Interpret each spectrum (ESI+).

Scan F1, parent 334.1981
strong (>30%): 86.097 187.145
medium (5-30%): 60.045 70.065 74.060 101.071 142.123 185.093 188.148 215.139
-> [M+H]+ of C14H27N3O6; a weak lead is Leu-Thr-Thr, CC(C)CC(N)C(=O)NC(C(=O)NC(C(=O)O)C(C)O)C(C)O or something close to it. Estimated probability 0.51. Retention time: 34 s.
Chance of each structure for C14H27N3O6 [M+H]+: Leu-Thr-Thr, CC(C)CC(N)C(=O)NC(C(=O)NC(C(=O)O)C(C)O)C(C)O: 28% | Ile-Thr-Thr, CCC(C)C(N)C(=O)NC(C(=O)NC(C(=O)O)C(C)O)C(C)O: 8% | something else: 64%
Peak formulas, by exact mass: 60.045 C2H6NO+ | 70.065 C4H8N+ | 74.060 C3H8NO+ | 86.097 C5H12N+ | 101.071 C4H9N2O+ | 142.123 C8H16NO+ | 185.093 C8H13N2O3+ | 187.145 C9H19N2O2+ | 215.139 C10H19N2O3+

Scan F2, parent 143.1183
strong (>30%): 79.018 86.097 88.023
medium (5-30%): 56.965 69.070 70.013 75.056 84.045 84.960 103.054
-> The ion is C7H15N2O+. May be an in-source fragment. Much of the strong signal is not assigned to this ion. Retention time: 35 s.

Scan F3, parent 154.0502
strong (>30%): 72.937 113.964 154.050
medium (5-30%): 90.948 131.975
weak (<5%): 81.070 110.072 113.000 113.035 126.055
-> Reads as inorganic or metal-containing ion. Estimated probability 0.80. Retention time: 35 s.

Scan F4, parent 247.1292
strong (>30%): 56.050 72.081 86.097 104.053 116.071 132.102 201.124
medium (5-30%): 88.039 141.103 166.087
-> The ion is C10H19N2O5+. Class: Carboxylic acids and derivatives. Estimated probability 1.00. Retention time: 36 s.
Peak formulas, by exact mass: 56.050 C3H6N+ | 72.081 C4H10N+ | 86.097 C5H12N+ | 88.039 C3H6NO2+ | 116.071 C5H10NO2+ | 132.102 C6H14NO2+ | 141.103 C7H13N2O+ | 166.087 C9H12NO2+ (loss of CH7NO3) | 201.124 C9H17N2O3+ (loss of CH2O2)

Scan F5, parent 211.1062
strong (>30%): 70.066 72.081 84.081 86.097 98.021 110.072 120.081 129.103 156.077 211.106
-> Tentative composition C8H16N2NaO3+. The call may need more than this one scan. Estimated probability 0.64. Retention time: 37 s.
Peak formulas, by exact mass: 70.066 C4H8N+ | 72.081 C4H10N+ | 84.081 C5H10N+ | 86.097 C5H12N+ | 98.021 C2H5NNaO2+ | 120.081 C8H10N+ (loss of H6NNaO3) | 129.103 C6H13N2O+ (loss of C2H3NaO2) | 211.106 C8H16N2NaO3+ (precursor)

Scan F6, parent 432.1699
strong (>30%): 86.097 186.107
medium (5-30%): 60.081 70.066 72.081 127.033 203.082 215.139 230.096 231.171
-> Small ions: 86.097 C5H12N+, 72.081 C4H10N+, 70.066 C4H8N+, 60.081 C3H10N+. Retention time: 41 s.

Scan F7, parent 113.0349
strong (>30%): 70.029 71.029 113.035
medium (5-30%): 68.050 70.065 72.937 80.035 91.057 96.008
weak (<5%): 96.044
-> The ion is C4H5N2O2+. Retention time: 41 s.

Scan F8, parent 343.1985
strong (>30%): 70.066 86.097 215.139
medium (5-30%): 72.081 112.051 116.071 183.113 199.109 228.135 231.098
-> [M+H]+ of C15H26N4O5; a weak lead is Leu-Asn-Pro, CC(C)CC(N)C(=O)NC(CC(N)=O)C(=O)N1CCCC1C(=O)O or something close to it. Estimated probability 0.52. Retention time: 42 s.
Chance of each structure for C15H26N4O5 [M+H]+: Leu-Asn-Pro, CC(C)CC(N)C(=O)NC(CC(N)=O)C(=O)N1CCCC1C(=O)O: 12% | Ile-Asn-Pro, CCC(C)C(N)C(=O)NC(CC(N)=O)C(=O)N1CCCC1C(=O)O: 6% | something else: 82%
Peak formulas, by exact mass: 70.066 C4H8N+ | 72.081 C4H10N+ | 86.097 C5H12N+ | 112.051 C4H6N3O+ | 116.071 C5H10NO2+ | 183.113 C9H15N2O2+ | 199.109 C9H15N2O3+ | 215.139 C10H19N2O3+ | 228.135 C10H18N3O3+ | 231.098 C9H15N2O5+

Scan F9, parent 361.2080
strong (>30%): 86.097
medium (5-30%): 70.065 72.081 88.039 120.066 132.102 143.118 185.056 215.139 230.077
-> Likely formula C15H28N4O6 ([M+H]+, ion C15H29N4O6+). Estimated probability 0.89. Retention time: 43 s.
Peak formulas, by exact mass: 70.065 C4H8N+ | 72.081 C4H10N+ | 86.097 C5H12N+ | 88.039 C3H6NO2+ | 120.066 C4H10NO3+ | 132.102 C6H14NO2+ | 143.118 C7H15N2O+ | 185.056 C7H9N2O4+ | 215.139 C10H19N2O3+ | 230.077 C8H12N3O5+

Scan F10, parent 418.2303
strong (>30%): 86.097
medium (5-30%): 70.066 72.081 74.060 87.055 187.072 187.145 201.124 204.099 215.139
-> Likely formula C17H31N5O7 ([M+H]+, ion C17H32N5O7+). Class: Polypeptides. This scan alone may not settle the call. Estimated probability 0.88. Retention time: 45 s.
Chance of each structure for C17H31N5O7 [M+H]+: CC(C)CC(NC(=O)C(N)C(C)O)C(=O)NC(CC(N)=O)C(=O)NC(C)C(=O)O (in silico): 8% | CCC(C)C(NC(=O)C(N)C(C)O)C(=O)NC(CC(N)=O)C(=O)NC(C)C(=O)O (in silico): 3% | something else: 89%
Peak formulas, by exact mass: 70.066 C4H8N+ | 72.081 C4H10N+ | 74.060 C3H8NO+ | 86.097 C5H12N+ | 87.055 C3H7N2O+ | 187.072 C7H11N2O4+ | 187.145 C9H19N2O2+ | 201.124 C9H17N2O3+ | 204.099 C7H14N3O4+ | 215.139 C10H19N2O3+

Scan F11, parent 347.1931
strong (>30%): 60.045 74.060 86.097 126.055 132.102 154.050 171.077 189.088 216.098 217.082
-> Likely formula C14H26N4O6 ([M+H]+, ion C14H27N4O6+). Estimated probability 0.84. Retention time: 47 s.
Peak formulas, by exact mass: 60.045 C2H6NO+ | 74.060 C3H8NO+ | 86.097 C5H12N+ | 126.055 C6H8NO2+ | 132.102 C6H14NO2+ | 154.050 C7H8NO3+ | 171.077 C7H11N2O3+ | 189.088 C7H13N2O4+ | 216.098 C8H14N3O4+ | 217.082 C8H13N2O5+

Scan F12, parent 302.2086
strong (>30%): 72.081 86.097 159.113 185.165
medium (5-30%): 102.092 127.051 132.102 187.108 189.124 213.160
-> [M+H]+ of C14H27N3O4; a weak lead is Val-Ala-Ile, CCC(C)C(NC(=O)C(C)NC(=O)C(N)C(C)C)C(=O)O or something close to it. Class: Polypeptides. Estimated probability 0.51. Retention time: 48 s.
Peak formulas, by exact mass: 72.081 C4H10N+ | 86.097 C5H12N+ | 102.092 C5H12NO+ | 127.051 C5H7N2O2+ | 132.102 C6H14NO2+ | 159.113 C7H15N2O2+ | 185.165 C10H21N2O+ | 187.108 C8H15N2O3+ | 189.124 C8H17N2O3+ | 213.160 C11H21N2O2+ (loss of C3H7NO2)

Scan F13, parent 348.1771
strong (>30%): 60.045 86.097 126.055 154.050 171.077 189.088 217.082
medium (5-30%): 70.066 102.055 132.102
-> [M+H]+ of C14H25N3O7; a weak lead is Ser-Glu-Ile, CCC(C)C(NC(=O)C(CCC(=O)O)NC(=O)C(N)CO)C(=O)O or something close to it. Class: Carboxylic acids and derivatives. Estimated probability 0.52. Retention time: 48 s.
Chance of each structure for C14H25N3O7 [M+H]+: Ser-Glu-Leu, CC(C)CC(NC(=O)C(CCC(=O)O)NC(=O)C(N)CO)C(=O)O: 24% | Ser-Glu-Ile, CCC(C)C(NC(=O)C(CCC(=O)O)NC(=O)C(N)CO)C(=O)O: 7% | something else: 69%
Peak formulas, by exact mass: 60.045 C2H6NO+ | 70.066 C4H8N+ | 86.097 C5H12N+ | 102.055 C4H8NO2+ | 126.055 C6H8NO2+ | 132.102 C6H14NO2+ | 154.050 C7H8NO3+ | 171.077 C7H11N2O3+ | 189.088 C7H13N2O4+ | 217.082 C8H13N2O5+

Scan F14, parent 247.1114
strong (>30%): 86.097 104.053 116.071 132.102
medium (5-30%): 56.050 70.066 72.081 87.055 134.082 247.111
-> [M+H]+ of C10H18N2O3S; probably Methionylproline, CSCCC(N)C(=O)N1CCCC1C(=O)O or a near isomer. Class: Carboxylic acids and derivatives. Estimated probability 0.71. Retention time: 49 s.
Chance of each structure for C10H18N2O3S [M+H]+: Methionylproline, CSCCC(N)C(=O)N1CCCC1C(=O)O: 71% | something else: 29%
Peak formulas, by exact mass: 56.050 C3H6N+ | 70.066 C4H8N+ | 72.081 C4H10N+ | 86.097 C5H12N+ | 87.055 C3H7N2O+ | 104.053 C4H10NS+ | 116.071 C5H10NO2+ | 132.102 C6H14NO2+ | 134.082 C5H12NO3+ | 247.111 C10H19N2O3S+ (precursor)

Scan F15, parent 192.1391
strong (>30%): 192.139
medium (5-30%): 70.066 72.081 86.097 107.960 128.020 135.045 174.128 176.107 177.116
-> Tentative composition C12H18NO+. This scan alone may not settle the call. Estimated probability 0.83. Retention time: 52 s.
Peak formulas, by exact mass: 70.066 C4H8N+ | 72.081 C4H10N+ | 86.097 C5H12N+ | 174.128 C12H16N+ (loss of H2O) | 176.107 C11H14NO+ (loss of CH4) | 177.116 C11H15NO+• | 192.139 C12H18NO+ (precursor)

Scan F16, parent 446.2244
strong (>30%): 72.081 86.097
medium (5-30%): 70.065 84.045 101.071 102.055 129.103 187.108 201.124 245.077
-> Likely formula C18H31N5O8 ([M+H]+, ion C18H32N5O8+). This scan alone may not settle the call. Estimated probability 0.72. Retention time: 55 s.
Peak formulas, by exact mass: 70.065 C4H8N+ | 72.081 C4H10N+ | 84.045 C4H6NO+ | 86.097 C5H12N+ | 101.071 C4H9N2O+ | 102.055 C4H8NO2+ | 129.103 C6H13N2O+ | 187.108 C8H15N2O3+ | 201.124 C9H17N2O3+ | 245.077 C9H13N2O6+

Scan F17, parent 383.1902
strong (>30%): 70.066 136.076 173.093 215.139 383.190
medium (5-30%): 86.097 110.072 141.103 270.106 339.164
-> Small ions: 173.093 C7H13N2O3+, 141.103 C7H13N2O+, 136.076 C8H10NO+, 110.072 C5H8N3+, 86.097 C5H12N+, 70.066 C4H8N+. Retention time: 56 s.

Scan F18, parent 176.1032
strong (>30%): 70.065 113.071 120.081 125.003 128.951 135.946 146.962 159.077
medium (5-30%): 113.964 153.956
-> The ion is C6H14N3O3+. This scan alone may not settle the call. Much of the strong signal is not assigned to this ion. Retention time: 58 s.

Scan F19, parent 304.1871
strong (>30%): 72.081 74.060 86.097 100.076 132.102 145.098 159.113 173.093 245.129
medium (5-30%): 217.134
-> Small ions: 173.093 C7H13N2O3+, 159.113 C7H15N2O2+, 145.098 C6H13N2O2+, 132.102 C6H14NO2+, 100.076 C5H10NO+, 86.097 C5H12N+, 74.060 C3H8NO+, 72.081 C4H10N+. Retention time: 59 s.

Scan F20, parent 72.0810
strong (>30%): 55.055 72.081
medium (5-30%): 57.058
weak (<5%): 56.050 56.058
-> The ion is C4H10N+. May be an in-source fragment. Estimated probability 1.00. Retention time: 60 s.
Peak formulas, by exact mass: 55.055 C4H7+ (loss of NH3) | 72.081 C4H10N+ (precursor)

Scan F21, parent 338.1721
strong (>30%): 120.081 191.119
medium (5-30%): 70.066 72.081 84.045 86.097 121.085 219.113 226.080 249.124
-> [M+H]+ of C16H23N3O5; a weak lead is Thr-Ala-Phe, CC(NC(=O)C(N)C(C)O)C(=O)NC(Cc1ccccc1)C(=O)O or something close to it. Estimated probability 0.50. Retention time: 61 s.
Peak formulas, by exact mass: 70.066 C4H8N+ | 72.081 C4H10N+ | 84.045 C4H6NO+ | 86.097 C5H12N+ | 120.081 C8H10N+ | 191.119 C11H15N2O+ | 219.113 C12H15N2O2+ | 249.124 C13H17N2O3+ (loss of C3H7NO2)

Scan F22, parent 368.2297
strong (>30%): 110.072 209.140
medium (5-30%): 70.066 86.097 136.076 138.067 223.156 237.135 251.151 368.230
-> Likely formula C17H29N5O4 ([M+H]+, ion C17H30N5O4+). Estimated probability 0.97. Retention time: 64 s.
Chance of each structure for C17H29N5O4 [M+H]+: CCC(C)C(NC(=O)C(NC(=O)C(N)Cc1cnc[nH]1)C(C)C)C(=O)O: 17% | CC(C)CC(NC(=O)C(NC(=O)C(N)Cc1cnc[nH]1)C(C)C)C(=O)O: 6% | something else: 77%
Peak formulas, by exact mass: 70.066 C4H8N+ | 86.097 C5H12N+ | 110.072 C5H8N3+ | 136.076 C8H10NO+ | 138.067 C6H8N3O+ | 209.140 C10H17N4O+ | 223.156 C11H19N4O+ | 237.135 C11H17N4O2+ | 251.151 C12H19N4O2+ | 368.230 C17H30N5O4+ (precursor)

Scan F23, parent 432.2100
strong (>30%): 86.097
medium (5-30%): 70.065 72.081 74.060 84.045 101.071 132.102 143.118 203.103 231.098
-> Ranked ion formulas (unconfirmed): C17H30N5O8+, score 0.57. If right, neutral C17H29N5O8, [M+H]+. Assuming C17H30N5O8+: main product ions: 231.098 C9H15N2O5+, 203.103 C8H15N2O4+, 143.118 C7H15N2O+, 132.102 C6H14NO2+, 101.071 C4H9N2O+, 86.097 C5H12N+, 84.045 C4H6NO+, 74.060 C3H8NO+, 72.081 C4H10N+, 70.065 C4H8N+. Retention time: 64 s.

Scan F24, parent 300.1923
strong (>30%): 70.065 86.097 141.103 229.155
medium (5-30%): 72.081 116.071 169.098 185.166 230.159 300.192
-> [M+H]+ of C14H25N3O4; a weak lead is Ala-Pro-Ile, CCC(C)C(NC(=O)C1CCCN1C(=O)C(C)N)C(=O)O or something close to it. Class: Carboxylic acids and derivatives. Estimated probability 0.51. Retention time: 65 s.
Chance of each structure for C14H25N3O4 [M+H]+: Ala-Pro-Ile, CCC(C)C(NC(=O)C1CCCN1C(=O)C(C)N)C(=O)O: 11% | Ala-Pro-Leu, CC(C)CC(NC(=O)C1CCCN1C(=O)C(C)N)C(=O)O: 5% | something else: 84%
Peak formulas, by exact mass: 70.065 C4H8N+ | 72.081 C4H10N+ | 86.097 C5H12N+ | 116.071 C5H10NO2+ | 141.103 C7H13N2O+ | 169.098 C8H13N2O2+ | 185.166 C10H21N2O+ | 229.155 C11H21N2O3+ (loss of C3H5NO) | 300.192 C14H26N3O4+ (precursor)

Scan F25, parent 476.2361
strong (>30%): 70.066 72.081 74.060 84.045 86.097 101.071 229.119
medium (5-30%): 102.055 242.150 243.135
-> Tentative composition C19H34N5O9+. Estimated probability 0.53. Retention time: 66 s.
Peak formulas, by exact mass: 70.066 C4H8N+ | 72.081 C4H10N+ | 74.060 C3H8NO+ | 84.045 C4H6NO+ | 86.097 C5H12N+ | 101.071 C4H9N2O+ | 102.055 C4H8NO2+ | 229.119 C10H17N2O4+ | 242.150 C11H20N3O3+ | 243.135 C11H19N2O4+

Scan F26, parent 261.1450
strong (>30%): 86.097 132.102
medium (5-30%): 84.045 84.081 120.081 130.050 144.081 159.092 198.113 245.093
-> [M+H]+ of C11H20N2O5; a weak lead is gamma-Glutamylleucine, CC(C)CC(NC(=O)CCC(N)C(=O)O)C(=O)O or something close to it. Class: Carboxylic acids and derivatives. Estimated probability 0.54. Retention time: 70 s.
Chance of each structure for C11H20N2O5 [M+H]+: gamma-Glutamylleucine, CC(C)CC(NC(=O)CCC(N)C(=O)O)C(=O)O: 54% | gamma-Glu-Ile, CCC(C)C(NC(=O)CCC(N)C(=O)O)C(=O)O: 15% | 2-[[(4S)-4-amino-4-carboxybutanoyl]amino]hexanoic acid, CCCCC(NC(=O)CCC(N)C(=O)O)C(=O)O: 8% | something else: 23%
Peak formulas, by exact mass: 84.045 C4H6NO+ | 84.081 C5H10N+ | 86.097 C5H12N+ | 120.081 C8H10N+ | 130.050 C5H8NO3+ | 132.102 C6H14NO2+ | 144.081 C10H10N+ | 159.092 C10H11N2+ | 198.113 C10H16NO3+ (loss of CH5NO2)

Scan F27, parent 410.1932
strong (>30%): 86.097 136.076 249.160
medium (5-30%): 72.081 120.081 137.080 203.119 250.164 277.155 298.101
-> Likely formula C19H27N3O7 ([M+H]+, ion C19H28N3O7+). Class: Polypeptides. Estimated probability 0.96. Retention time: 73 s.
Chance of each structure for C19H27N3O7 [M+H]+: Leu-Tyr-Asp, CC(C)CC(N)C(=O)NC(Cc1ccc(O)cc1)C(=O)NC(CC(=O)O)C(=O)O: 25% | Ile-Tyr-Asp, CCC(C)C(N)C(=O)NC(Cc1ccc(O)cc1)C(=O)NC(CC(=O)O)C(=O)O: 6% | something else: 69%
Peak formulas, by exact mass: 72.081 C4H10N+ | 86.097 C5H12N+ | 120.081 C8H10N+ | 136.076 C8H10NO+ | 203.119 C12H15N2O+ | 249.160 C14H21N2O2+ | 277.155 C15H21N2O3+

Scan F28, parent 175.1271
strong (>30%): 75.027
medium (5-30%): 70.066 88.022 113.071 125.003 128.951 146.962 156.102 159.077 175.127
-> Tentative composition C8H19N2S+. Much of the strong signal is not assigned to this ion. Retention time: 75 s.

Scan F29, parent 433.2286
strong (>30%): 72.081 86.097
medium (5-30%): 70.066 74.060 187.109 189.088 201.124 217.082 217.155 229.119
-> Likely formula C18H32N4O8 ([M+H]+, ion C18H33N4O8+). Class: Polypeptides. Estimated probability 0.90. Retention time: 78 s.
Peak formulas, by exact mass: 70.066 C4H8N+ | 72.081 C4H10N+ | 74.060 C3H8NO+ | 86.097 C5H12N+ | 187.109 C8H15N2O3+ | 189.088 C7H13N2O4+ | 201.124 C9H17N2O3+ | 217.082 C8H13N2O5+ | 217.155 C10H21N2O3+ | 229.119 C10H17N2O4+

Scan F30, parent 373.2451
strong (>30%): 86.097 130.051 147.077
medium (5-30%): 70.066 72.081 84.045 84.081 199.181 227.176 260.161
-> [M+H]+ of C17H32N4O5; a weak lead is Ile-Ile-Gln, CCC(C)C(N)C(=O)NC(C(=O)NC(CCC(N)=O)C(=O)O)C(C)CC or something close to it. Class: Polypeptides. Estimated probability 0.52. Retention time: 79 s.
Chance of each structure for C17H32N4O5 [M+H]+: Ile-Ile-Gln, CCC(C)C(N)C(=O)NC(C(=O)NC(CCC(N)=O)C(=O)O)C(C)CC: 12% | Ile-Leu-Gln, CCC(C)C(N)C(=O)NC(CC(C)C)C(=O)NC(CCC(N)=O)C(=O)O: 4% | Leu-Leu-Gln, CC(C)CC(N)C(=O)NC(CC(C)C)C(=O)NC(CCC(N)=O)C(=O)O: 3% | something else: 81%
Peak formulas, by exact mass: 70.066 C4H8N+ | 72.081 C4H10N+ | 84.045 C4H6NO+ | 84.081 C5H10N+ | 86.097 C5H12N+ | 130.051 C5H8NO3+ | 147.077 C5H11N2O3+ | 199.181 C11H23N2O+ | 227.176 C12H23N2O2+ | 260.161 C11H22N3O4+

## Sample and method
Source: Mus musculus
Acquired on: Q-Exactive
Material: feces
Genotype: Apoe knockout
Data set: ApoEKO IHC mousegut
